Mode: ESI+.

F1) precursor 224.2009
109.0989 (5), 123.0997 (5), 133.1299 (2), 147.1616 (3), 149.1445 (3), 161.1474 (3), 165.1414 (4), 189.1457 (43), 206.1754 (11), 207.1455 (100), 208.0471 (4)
Best ion formula, uncertain: C14H26NO+. Much of the strong signal is not assigned to this ion. Elutes at 359 s.

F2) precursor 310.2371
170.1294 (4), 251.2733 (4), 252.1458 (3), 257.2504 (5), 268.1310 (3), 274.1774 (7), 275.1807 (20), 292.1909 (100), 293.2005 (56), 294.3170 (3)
The ion is C18H32NO3+. A better scan would help confirm this. Much of the strong signal is not assigned to this ion. Elutes at 380 s.

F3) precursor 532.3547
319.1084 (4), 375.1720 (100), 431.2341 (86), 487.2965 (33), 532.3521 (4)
Losses from the precursor: C2H7N to 487.2965. Formula candidates: C31H51NO4P+ (68% of fragment height). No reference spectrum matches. Elutes at 402 s.

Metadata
Organism or sample type: Homo sapiens
Instrument: LTQ Orbitrap Velos
Preparation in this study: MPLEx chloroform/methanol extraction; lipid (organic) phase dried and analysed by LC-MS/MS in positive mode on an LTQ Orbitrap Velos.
Treatment: MERS-CoV delta4b mutant infection
Method: lipidomics, positive mode
Time: 3 hours
Material: Calu-3 2B4 cells
Title: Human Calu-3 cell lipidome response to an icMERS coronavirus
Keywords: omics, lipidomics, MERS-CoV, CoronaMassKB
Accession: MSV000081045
